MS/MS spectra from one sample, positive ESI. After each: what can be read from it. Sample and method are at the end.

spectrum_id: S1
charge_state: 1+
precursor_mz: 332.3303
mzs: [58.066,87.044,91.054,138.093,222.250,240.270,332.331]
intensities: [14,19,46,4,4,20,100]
[M]+ of C23H42N; probably Benzyl-dimethyl-tetradecylammonium, CCCCCCCCCCCCCC[N+](C)(C)Cc1ccccc1 or a near isomer. Class: Benzene and substituted derivatives. Estimated probability 0.73. RT = 11.7 min.
Ranked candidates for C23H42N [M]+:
- 73% Benzyl-dimethyl-tetradecylammonium, CCCCCCCCCCCCCC[N+](C)(C)Cc1ccccc1
- 27% not listed
Assigned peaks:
- 58.066 C3H8N+
- 91.054 C7H7+
- 240.270 C16H34N+ (C7H8 lost)
- 332.331 precursor

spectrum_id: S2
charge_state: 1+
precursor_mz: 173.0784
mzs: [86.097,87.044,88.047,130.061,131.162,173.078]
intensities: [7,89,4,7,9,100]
Possibly a dimer of the ion at 87.044. Formula: undetermined. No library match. RT = 11.7 min

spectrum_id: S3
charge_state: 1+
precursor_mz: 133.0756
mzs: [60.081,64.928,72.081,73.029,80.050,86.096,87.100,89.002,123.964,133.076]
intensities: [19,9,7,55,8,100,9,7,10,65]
Low-mass fragments fit 80.050 C5H6N+, 60.081 C3H10N+. Formula: undetermined. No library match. RT = 11.8 min

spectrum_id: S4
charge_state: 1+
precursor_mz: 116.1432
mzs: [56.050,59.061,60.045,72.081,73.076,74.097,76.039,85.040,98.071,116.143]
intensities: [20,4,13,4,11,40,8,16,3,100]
Likely formula C7H17N ([M+H]+, ion C7H18N+). RT = 11.7 min

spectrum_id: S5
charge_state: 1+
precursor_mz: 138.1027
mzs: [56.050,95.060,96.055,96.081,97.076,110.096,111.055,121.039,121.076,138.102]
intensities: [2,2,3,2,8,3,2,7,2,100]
Tentative composition C7H12N3+. The call may need more than this one scan. Estimated probability 0.84. RT = 11.7 min.
Assigned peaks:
- 56.050 C3H6N+ (C4H6N2 lost)
- 95.060 C5H7N2+ (C2H5N lost)
- 96.055 C4H6N3+ (C3H6 lost)
- 96.081 C6H10N+ (CH2N2 lost)
- 97.076 C5H9N2+ (C2H3N lost)
- 121.076 C7H9N2+ (NH3 lost)
- 138.102 precursor

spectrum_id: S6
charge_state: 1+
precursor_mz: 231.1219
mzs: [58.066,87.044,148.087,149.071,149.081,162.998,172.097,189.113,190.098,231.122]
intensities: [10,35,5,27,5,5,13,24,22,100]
Low-mass fragments fit 172.097 C8H14NO3+, 148.087 C8H10N3+, 87.044 C4H7O2+, 58.066 C3H8N+. Formula: undetermined. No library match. RT = 11.7 min

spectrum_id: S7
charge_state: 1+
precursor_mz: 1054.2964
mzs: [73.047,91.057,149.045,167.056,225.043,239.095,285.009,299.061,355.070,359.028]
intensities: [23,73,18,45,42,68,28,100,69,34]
Likely siloxane background ion. Estimated probability 0.95. RT = 11.7 min

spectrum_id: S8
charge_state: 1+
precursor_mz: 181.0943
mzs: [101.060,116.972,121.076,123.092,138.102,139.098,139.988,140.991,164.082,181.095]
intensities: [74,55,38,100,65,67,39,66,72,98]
Low-mass fragments fit 139.098 C6H11N4+, 101.060 C5H9O2+. Formula: undetermined. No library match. RT = 11.8 min

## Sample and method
Study organism: Homo sapiens
Mass spectrometer: Q Exactive
Study design: Commercial baby formula products were profiled by untargeted LC-MS/MS as part of a food metabolomics project. The design is a small set of different formula products plus a solvent blank, without replicates.
Preparation in this study: Thermo Q Exactive, C18 reversed-phase UHPLC, positive polarity data-dependent LC-MS/MS.
Product: Abbott Total Comfort
Material: baby formula
Method: C18 RP-UHPLC, positive mode, Q Exactive
Data set: FOOD Project - Baby Formula
Tags: metabolomics, gnps, food, baby formula
